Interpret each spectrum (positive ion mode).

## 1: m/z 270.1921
main peaks, 20-100%:
137.048 183.150 [C10H19N2O+ loss of C2H5N3O] 211.141
other peaks, 0-20%:
110.038 112.038 [C5H6NO2+ loss of C7H18N4] 112.052 117.072 127.090 138.049 152.059 153.051 157.080 166.123 [C10H16NO+ loss of C2H8N4O] 184.148 206.071 210.155 212.149 270.194 [C12H24N5O2+ precursor]
Which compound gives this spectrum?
Best ion formula, uncertain: C12H24N5O2+. Retention time: 0.8 min.
Possible structures for C12H23N5O2 [M+H]+ (probability): cyclo(L-Leu-Arg), CC(C)CC1NC(=O)C(CCCNC(=N)N)NC1=O (34%) | something else (66%)

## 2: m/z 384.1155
main peaks, 20-100%:
162.078 [C7H8N5+] 188.061 252.074
other peaks, 0-20%:
120.081 [C8H10N+] 136.062 [C5H6N5+] 137.039 178.049 181.094 [C4H13N4O4+] 183.128 187.109 [C8H15N2O3+ loss of C6H3N3O5] 192.046 206.038 206.064 215.143 234.062 243.006 253.072 327.080 [C13H15N2O8+ loss of CH3N3]
Which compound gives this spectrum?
Tentatively S-N6-succinyladenosine, O=C(O)CC(Nc1ncnc2c1ncn2C1OC(CO)C(O)C1O)C(=O)O (C14H17N5O8, [M+H]+). Class: Purine nucleosides. Retention time: 0.8 min.
Possible structures for C14H17N5O8 [M+H]+ (probability): S-N6-succinyladenosine, O=C(O)CC(Nc1ncnc2c1ncn2C1OC(CO)C(O)C1O)C(=O)O (65%) | something else (35%)

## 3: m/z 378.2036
main peaks, 20-100%:
136.076 [C8H10NO+] 235.144 [C13H19N2O2+ loss of C6H9NO3]
other peaks, 0-20%:
116.071 [C5H10NO2+] 120.078 136.002 137.089 142.118 144.082 [C10H10N+] 167.024 168.081 [C12H10N+] 218.091 279.136 [C14H19N2O4+ loss of C5H9NO] 348.167
What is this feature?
Likely Tyr-Val-Pro, CC(C)C(NC(=O)C(N)Cc1ccc(O)cc1)C(=O)N1CCCC1C(=O)O or a close isomer (C19H27N3O5, [M+H]+). Class: Carboxylic acids and derivatives. Retention time: 1.6 min.
Possible structures for C19H27N3O5 [M+H]+ (probability): Tyr-Val-Pro, CC(C)C(NC(=O)C(N)Cc1ccc(O)cc1)C(=O)N1CCCC1C(=O)O (76%) | something else (24%)

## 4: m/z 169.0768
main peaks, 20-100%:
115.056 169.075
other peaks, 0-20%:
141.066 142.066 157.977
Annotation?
The ion is C11H9N2+. This scan alone may not settle the call. Retention time: 2.4 min.

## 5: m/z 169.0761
main peaks, 20-100%:
169.077 [C11H9N2+ precursor]
other peaks, 0-20%:
115.054 [C9H7+ loss of C2H2N2] 116.054 140.046 142.040 142.063 143.037 161.046 167.051
What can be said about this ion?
Ion C11H9N2+, likely [M+H]+ of C11H8N2; structure open. This scan alone may not settle the call. Retention time: 2.6 min.
Possible structures for C11H8N2 [M+H]+ (probability): Norharman, c1ccc2c(c1)[nH]c1cnccc12 (16%) | 5-Carboline, c1ccc2c(c1)[nH]c1ccncc12 (6%) | Carboline, c1ccc2c(c1)[nH]c1ncccc12 (3%) | something else (75%)

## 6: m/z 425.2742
main peaks, 20-100%:
211.147 [C16H19+] 215.139 [C10H19N2O3+] 312.189 [C15H26N3O4+ loss of C6H11NO]
other peaks, 0-20%:
98.061 [C5H8NO+] 126.050 166.092 171.100 183.151 194.102 [C7H16NO5+] 203.100 209.102 [C9H13N4O2+] 213.117 215.092 216.113 [C12H14N3O+] 216.141 243.105 312.126 313.183
Best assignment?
Ion C21H37N4O5+, likely [M+H]+ of C21H36N4O5; structure open. Class: Polypeptides. This scan alone may not settle the call. Retention time: 2.7 min.
Possible structures for C21H36N4O5 [M+H]+ (probability): CCC(C)C(N)C(=O)N1CCCC1C(=O)N1CCCC1C(=O)NC(C(=O)O)C(C)C (in silico) (11%) | CC(C)CC(N)C(=O)N1CCCC1C(=O)N1CCCC1C(=O)NC(C(=O)O)C(C)C (in silico) (7%) | something else (82%)

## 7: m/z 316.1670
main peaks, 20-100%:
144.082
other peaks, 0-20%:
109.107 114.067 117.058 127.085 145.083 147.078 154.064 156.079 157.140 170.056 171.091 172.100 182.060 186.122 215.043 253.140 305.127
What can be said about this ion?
Best ion formula, uncertain: C17H22N3O3+. This scan alone may not settle the call. Much of the strong signal is not assigned to this ion. Retention time: 2.9 min.

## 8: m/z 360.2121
main peaks, 20-100%:
156.104 201.123 [C9H17N2O3+ loss of C7H13NO3] 202.134
other peaks, 0-20%:
112.077 116.072 120.082 132.101 [C6H14NO2+] 141.099 145.069 157.108 171.115 183.116 [C14H15+ loss of C2H15N3O6] 187.056 198.083 202.098 214.092 250.099 303.118
What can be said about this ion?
Tentatively Asp-Leu-Ile, CCC(C)C(NC(=O)C(CC(C)C)NC(=O)C(N)CC(=O)O)C(=O)O or a related isomer (C16H29N3O6, [M+H]+). Class: Polypeptides. This scan alone may not settle the call. Retention time: 2.9 min.
Possible structures for C16H29N3O6 [M+H]+ (probability): Asp-Ile-Ile, CCC(C)C(NC(=O)C(NC(=O)C(N)CC(=O)O)C(C)CC)C(=O)O (10%) | Asp-Leu-Ile, CCC(C)C(NC(=O)C(CC(C)C)NC(=O)C(N)CC(=O)O)C(=O)O (7%) | Asp-Leu-Leu, CC(C)CC(NC(=O)C(CC(C)C)NC(=O)C(N)CC(=O)O)C(=O)O (7%) | Asp-Ile-Leu, CCC(C)C(NC(=O)C(N)CC(=O)O)C(=O)NC(CC(C)C)C(=O)O (7%) | something else (69%)

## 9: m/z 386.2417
main peaks, 20-100%:
219.176 [C15H23O+ loss of C7H9N3O2]
other peaks, 0-20%:
95.065 97.037 168.077 [C7H10N3O2+] 169.080 170.045 171.126 203.108 203.144 [C14H19O+ loss of C8H13N3O2] 204.150 219.092 220.124 220.143 220.176 228.045 229.070 256.063 257.083
Annotation?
Ion C22H32N3O3+, likely [M+H]+ of C22H31N3O3; structure open. Retention time: 3.8 min.
Possible structures for C22H31N3O3 [M+H]+ (probability): CC(C)(C)c1cc(CN2Cc3[nH]cnc3CC2C(=O)O)cc(C(C)(C)C)c1O (in silico) (17%) | something else (83%)

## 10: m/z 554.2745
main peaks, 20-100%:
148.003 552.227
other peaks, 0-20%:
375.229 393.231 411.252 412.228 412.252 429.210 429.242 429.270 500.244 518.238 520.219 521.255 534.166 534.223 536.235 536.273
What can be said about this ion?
The ion is C26H45NNaO8S+. This scan alone may not settle the call. Much of the strong signal is not assigned to this ion. Retention time: 4.0 min.

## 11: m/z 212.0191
main peaks, 20-100%:
165.980 167.994 [C7H6NS2+ loss of C2H4O] 194.010 [C9H8NS2+ loss of H2O]
other peaks, 0-20%:
110.018 124.000 124.024 135.014 136.021 [C7H6NS+ loss of C2H4OS] 137.026 166.978 167.066 168.975 168.997 169.993 185.072 195.001 196.007 212.021 [C9H10NOS2+ precursor]
Identity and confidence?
Likely 2-(1,3-benzothiazol-2-ylsulfanyl)ethanol, OCCSc1nc2ccccc2s1 (C9H9NOS2, [M+H]+). Class: Benzothiazoles. Retention time: 4.1 min.
Possible structures for C9H9NOS2 [M+H]+ (probability): 2-(1,3-benzothiazol-2-ylsulfanyl)ethanol, OCCSc1nc2ccccc2s1 (71%) | 1-(1,3-benzothiazol-2-ylsulfanyl)ethanol, CC(O)Sc1nc2ccccc2s1 (3%) | 2-(2,1-benzothiazol-3-ylsulfanyl)ethanol, OCCSc1snc2ccccc12 (3%) | something else (23%)

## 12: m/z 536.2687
main peaks, 20-100%:
148.005 [C2H7NNaO3S+] 411.249 [C24H36NaO4+ loss of C2H7NO3S]
other peaks, 0-20%:
145.103 [C8H17S+] 147.962 274.133 375.230 393.238 394.171 [C20H28NO5S+ loss of C6H15NaO2] 394.235 410.253 412.257 484.243 500.252 501.220 502.241 518.245 519.264 536.264 [C26H43NNaO7S+ precursor]
Best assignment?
The ion is C26H43NNaO7S+. Class: Steroids and steroid derivatives. This scan alone may not settle the call. Retention time: 4.1 min.

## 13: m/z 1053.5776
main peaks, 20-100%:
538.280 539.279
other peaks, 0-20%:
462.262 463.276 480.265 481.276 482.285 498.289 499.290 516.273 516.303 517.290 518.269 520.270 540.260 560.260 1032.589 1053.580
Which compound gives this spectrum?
The ion is C52H90N2NaO14S2+. Much of the strong signal is not assigned to this ion. Retention time: 4.3 min.

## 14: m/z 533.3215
main peaks, 20-100%:
126.023 209.130 [C8H21N2O2S+] 319.240 337.251 397.311 [C24H45O2S+ loss of C2H4N2O5] 415.315 [C22H43N2O5+ loss of C4H6O2S] 462.264 463.267
other peaks, 0-20%:
148.004 208.061 [C10H10NO4+] 213.164 [C16H21+] 227.135 227.176 [C12H23N2O2+] 319.215 338.254 398.307 [C23H44NO2S+ loss of C3H5NO5] 433.326 [C22H45N2O6+ loss of C4H4OS] 464.259
Annotation?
Likely Taurocholic acid, CC(CCC(=O)NCCS(=O)(=O)O)C1CCC2C3C(O)CC4CC(O)CCC4(C)C3CC(O)C12C or a close isomer (C26H45NO7S, [M+NH4]+). Class: Steroids and steroid derivatives. Retention time: 4.4 min.

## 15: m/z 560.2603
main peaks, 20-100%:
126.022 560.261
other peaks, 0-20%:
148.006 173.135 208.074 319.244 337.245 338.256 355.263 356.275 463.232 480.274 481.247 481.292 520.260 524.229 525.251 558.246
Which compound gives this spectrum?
Unknown. Retention time: 4.4 min.

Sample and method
Source given for the study: animalia
Acquired on: maXis
Preparation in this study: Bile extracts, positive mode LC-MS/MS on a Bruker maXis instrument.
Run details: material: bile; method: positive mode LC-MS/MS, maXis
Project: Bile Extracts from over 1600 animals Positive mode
Tags: Bile Acids, Animals, Bile Salts
